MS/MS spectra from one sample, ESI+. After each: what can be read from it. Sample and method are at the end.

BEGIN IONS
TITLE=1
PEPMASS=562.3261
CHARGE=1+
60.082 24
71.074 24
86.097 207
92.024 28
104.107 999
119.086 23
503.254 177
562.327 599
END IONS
Tentatively the lipid LPC 18:0 (C26H54NO7P, [M+K]+). Elutes at 304 s.
Peak assignments: m/z 562.327 C26H54KNO7P+ precursor; m/z 503.254 C23H45KO7P+ loss of C3H9N; m/z 104.107 C5H14NO+; m/z 86.097 C5H12N+

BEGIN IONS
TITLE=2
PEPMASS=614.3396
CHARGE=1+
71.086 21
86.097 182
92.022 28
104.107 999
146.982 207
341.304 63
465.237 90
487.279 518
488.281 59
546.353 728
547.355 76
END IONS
Fragments with one fitting formula: 104.107 C5H14NO+, 86.097 C5H12N+. Possible markers: 104.107 (choline), 86.097 (leucine or isoleucine immonium). No confident formula. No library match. Elutes at 296 s.

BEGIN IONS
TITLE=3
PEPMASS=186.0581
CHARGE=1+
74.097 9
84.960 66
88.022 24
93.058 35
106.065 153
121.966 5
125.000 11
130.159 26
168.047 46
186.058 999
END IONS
Tentative composition C8H12NO2S+. Elutes at 292 s.
Peak assignments: m/z 186.058 C8H12NO2S+ precursor; m/z 168.047 C8H10NOS+ loss of H2O; m/z 106.065 C7H8N+ loss of CH4O2S; m/z 93.058 C6H7N+•; m/z 88.022 C3H6NS+ loss of C5H6O2

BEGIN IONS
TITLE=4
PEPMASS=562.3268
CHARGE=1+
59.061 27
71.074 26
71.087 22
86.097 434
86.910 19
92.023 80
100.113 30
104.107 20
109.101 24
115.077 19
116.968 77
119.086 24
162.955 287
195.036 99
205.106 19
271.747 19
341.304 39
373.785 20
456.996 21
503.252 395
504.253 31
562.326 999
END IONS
Probably LPC 18:0, C26H54NO7P, as [M+K]+. Elutes at 286 s.
Peak assignments: m/z 562.326 C26H54KNO7P+ precursor; m/z 162.955 C2H5KO4P+; m/z 119.086 C9H11+; m/z 109.101 C8H13+; m/z 104.107 C5H14NO+; m/z 100.113 C6H14N+; m/z 86.097 C5H12N+; m/z 71.087 C5H11+

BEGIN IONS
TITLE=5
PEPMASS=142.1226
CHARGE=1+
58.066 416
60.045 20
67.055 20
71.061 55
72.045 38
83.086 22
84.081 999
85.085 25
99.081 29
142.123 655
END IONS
Likely formula C8H15NO ([M+H]+, ion C8H16NO+). Elutes at 294 s.
Peak assignments: m/z 142.123 C8H16NO+ precursor; m/z 84.081 C5H10N+ loss of C3H6O; m/z 58.066 C3H8N+ loss of C5H8O

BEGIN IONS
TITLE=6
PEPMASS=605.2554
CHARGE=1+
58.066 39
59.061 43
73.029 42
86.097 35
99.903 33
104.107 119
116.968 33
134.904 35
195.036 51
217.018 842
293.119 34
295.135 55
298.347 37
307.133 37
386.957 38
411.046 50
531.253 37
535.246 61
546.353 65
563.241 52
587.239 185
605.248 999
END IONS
Fragments with one fitting formula: 104.107 C5H14NO+, 59.061 C2H7N2+. No confident formula. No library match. Elutes at 306 s.

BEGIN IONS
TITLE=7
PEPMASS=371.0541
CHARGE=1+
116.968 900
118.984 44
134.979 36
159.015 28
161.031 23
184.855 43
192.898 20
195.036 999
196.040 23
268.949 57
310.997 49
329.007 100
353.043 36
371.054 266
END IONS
Likely metal adduct ion. Elutes at 294 s.

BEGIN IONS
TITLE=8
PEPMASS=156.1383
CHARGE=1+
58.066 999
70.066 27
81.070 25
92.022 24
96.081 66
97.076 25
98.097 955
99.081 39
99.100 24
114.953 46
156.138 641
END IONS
[M+H]+ of C9H17NO; best candidate, uncertain: Triacetonamine, CC1(C)CC(=O)CC(C)(C)N1. Elutes at 287 s.
Peak assignments: m/z 156.138 C9H18NO+ precursor; m/z 98.097 C6H12N+ loss of C3H6O; m/z 96.081 C6H10N+ loss of C3H8O; m/z 58.066 C3H8N+ loss of C6H10O
Ranked candidates for C9H17NO [M+H]+: Triacetonamine, CC1(C)CC(=O)CC(C)(C)N1: 0.66; not listed: 0.34

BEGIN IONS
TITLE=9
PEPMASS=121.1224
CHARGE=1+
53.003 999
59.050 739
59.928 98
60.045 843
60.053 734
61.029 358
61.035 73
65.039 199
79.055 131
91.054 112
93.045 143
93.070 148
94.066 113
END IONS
No confident formula. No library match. Elutes at 300 s.

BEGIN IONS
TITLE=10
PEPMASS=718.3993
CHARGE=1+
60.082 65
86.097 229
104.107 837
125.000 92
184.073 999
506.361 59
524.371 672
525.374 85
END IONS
Fragments with one fitting formula: 104.107 C5H14NO+, 86.097 C5H12N+. Possible markers: 104.107 (choline). No confident formula. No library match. Elutes at 304 s.

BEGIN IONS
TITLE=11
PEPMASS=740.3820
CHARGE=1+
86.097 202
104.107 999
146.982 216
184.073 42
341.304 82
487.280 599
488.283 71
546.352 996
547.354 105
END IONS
Fragments with one fitting formula: 104.107 C5H14NO+, 86.097 C5H12N+. Possible markers: 104.107 (choline). No confident formula. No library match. Elutes at 304 s.

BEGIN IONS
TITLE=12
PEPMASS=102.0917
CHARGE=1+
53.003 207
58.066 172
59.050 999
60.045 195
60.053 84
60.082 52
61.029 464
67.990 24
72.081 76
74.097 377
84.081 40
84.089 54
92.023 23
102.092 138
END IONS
Tentative composition C5H12NO+. Elutes at 306 s.
Peak assignments: m/z 102.092 C5H12NO+ precursor; m/z 84.081 C5H10N+ loss of H2O; m/z 74.097 C4H12N+ loss of CO; m/z 72.081 C4H10N+ loss of CH2O; m/z 60.082 C3H10N+ loss of C2H2O; m/z 60.045 C2H6NO+ loss of C3H6; m/z 59.050 C3H7O+ loss of C2H5N; m/z 58.066 C3H8N+ loss of C2H4O

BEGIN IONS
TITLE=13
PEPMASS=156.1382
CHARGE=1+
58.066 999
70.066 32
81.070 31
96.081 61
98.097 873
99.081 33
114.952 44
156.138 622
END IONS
[M+H]+ of C9H17NO; best candidate, uncertain: Triacetonamine, CC1(C)CC(=O)CC(C)(C)N1. Elutes at 305 s.
Peak assignments: m/z 156.138 C9H18NO+ precursor; m/z 98.097 C6H12N+ loss of C3H6O; m/z 96.081 C6H10N+ loss of C3H8O; m/z 58.066 C3H8N+ loss of C6H10O
Ranked candidates for C9H17NO [M+H]+: Triacetonamine, CC1(C)CC(=O)CC(C)(C)N1: 0.66; not listed: 0.34

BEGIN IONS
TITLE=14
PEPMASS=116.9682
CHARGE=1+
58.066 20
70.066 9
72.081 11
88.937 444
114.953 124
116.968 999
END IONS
Likely inorganic or metal-containing ion. Elutes at 289 s.

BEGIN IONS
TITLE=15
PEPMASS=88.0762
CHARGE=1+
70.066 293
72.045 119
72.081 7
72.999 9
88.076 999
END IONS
Likely formula C4H9NO ([M+H]+, ion C4H10NO+). Elutes at 306 s.
Peak assignments: m/z 88.076 C4H10NO+ precursor; m/z 72.045 C3H6NO+ loss of CH4; m/z 70.066 C4H8N+ loss of H2O

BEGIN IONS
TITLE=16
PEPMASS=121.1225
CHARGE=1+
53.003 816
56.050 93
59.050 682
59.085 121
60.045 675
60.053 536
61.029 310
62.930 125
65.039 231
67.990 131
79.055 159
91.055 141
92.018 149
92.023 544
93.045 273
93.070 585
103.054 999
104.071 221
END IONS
No confident formula. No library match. Elutes at 290 s.

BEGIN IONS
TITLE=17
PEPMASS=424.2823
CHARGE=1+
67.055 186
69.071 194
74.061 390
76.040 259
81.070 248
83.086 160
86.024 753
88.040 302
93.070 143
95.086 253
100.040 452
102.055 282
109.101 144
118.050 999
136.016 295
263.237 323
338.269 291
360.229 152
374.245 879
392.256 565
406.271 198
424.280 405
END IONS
Fragments with one fitting formula: 118.050 C4H8NO3+, 109.101 C8H13+, 102.055 C4H8NO2+, 100.040 C4H6NO2+, 95.086 C7H11+, 93.070 C7H9+, 88.040 C3H6NO2+, 86.024 C3H4NO2+, 83.086 C6H11+, 81.070 C6H9+, 76.040 C2H6NO2+, 74.061 C3H8NO+, 69.071 C5H9+, 67.055 C5H7+. No confident formula. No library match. Elutes at 291 s.

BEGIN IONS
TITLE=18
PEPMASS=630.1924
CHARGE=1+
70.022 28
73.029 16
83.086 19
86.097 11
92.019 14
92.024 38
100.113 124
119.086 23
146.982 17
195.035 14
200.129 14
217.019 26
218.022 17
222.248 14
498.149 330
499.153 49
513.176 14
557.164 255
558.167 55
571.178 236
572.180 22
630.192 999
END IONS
Fragments with one fitting formula: 119.086 C9H11+, 100.113 C6H14N+, 83.086 C6H11+. No confident formula. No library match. Elutes at 287 s.

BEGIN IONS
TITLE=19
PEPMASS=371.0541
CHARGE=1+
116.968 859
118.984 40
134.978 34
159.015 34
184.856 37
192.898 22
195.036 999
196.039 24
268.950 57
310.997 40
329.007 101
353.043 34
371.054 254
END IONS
Likely metal adduct ion. Elutes at 285 s.

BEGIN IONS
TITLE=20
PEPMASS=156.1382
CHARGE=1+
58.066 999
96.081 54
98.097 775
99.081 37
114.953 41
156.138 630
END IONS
[M+H]+ of C9H17NO; best candidate, uncertain: Triacetonamine, CC1(C)CC(=O)CC(C)(C)N1. Elutes at 296 s.
Peak assignments: m/z 156.138 C9H18NO+ precursor; m/z 98.097 C6H12N+ loss of C3H6O; m/z 96.081 C6H10N+ loss of C3H8O; m/z 58.066 C3H8N+ loss of C6H10O
Ranked candidates for C9H17NO [M+H]+: Triacetonamine, CC1(C)CC(=O)CC(C)(C)N1: 0.66; not listed: 0.34

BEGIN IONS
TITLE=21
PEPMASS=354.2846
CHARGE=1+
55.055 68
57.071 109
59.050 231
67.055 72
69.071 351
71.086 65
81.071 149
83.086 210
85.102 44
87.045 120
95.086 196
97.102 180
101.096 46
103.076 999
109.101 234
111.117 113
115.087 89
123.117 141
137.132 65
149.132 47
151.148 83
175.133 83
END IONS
Likely formula C17H36O6 ([M+NH4]+, ion C17H40NO6+). A better scan would help confirm this. Elutes at 295 s.
Peak assignments: m/z 175.133 C9H19O3+; m/z 151.148 C11H19+; m/z 149.132 C11H17+; m/z 137.132 C10H17+; m/z 123.117 C9H15+; m/z 111.117 C8H15+; m/z 109.101 C8H13+; m/z 103.076 C5H11O2+; m/z 101.096 C6H13O+; m/z 97.102 C7H13+; m/z 95.086 C7H11+; m/z 87.045 C4H7O2+; m/z 85.102 C6H13+; m/z 83.086 C6H11+; m/z 81.071 C6H9+; m/z 71.086 C5H11+; m/z 69.071 C5H9+; m/z 67.055 C5H7+; m/z 59.050 C3H7O+; m/z 57.071 C4H9+; m/z 55.055 C4H7+
Ranked candidates for C17H36O6 [M+NH4]+: CCCCOCCOCCOCOCCOCCOCCCC: 0.34; CC(C)COCCOCCOCOCCOCCOCC(C)C: 0.04; not listed: 0.62

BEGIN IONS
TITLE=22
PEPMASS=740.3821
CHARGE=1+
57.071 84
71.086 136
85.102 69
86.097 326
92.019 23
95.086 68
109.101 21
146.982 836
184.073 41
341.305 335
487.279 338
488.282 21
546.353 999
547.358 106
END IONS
Fragments with one fitting formula: 95.086 C7H11+, 86.097 C5H12N+, 85.102 C6H13+, 71.086 C5H11+. No confident formula. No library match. Elutes at 286 s.

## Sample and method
Organism or sample type: Homo sapiens
Mass spectrometer: Q-Exactive MS
Study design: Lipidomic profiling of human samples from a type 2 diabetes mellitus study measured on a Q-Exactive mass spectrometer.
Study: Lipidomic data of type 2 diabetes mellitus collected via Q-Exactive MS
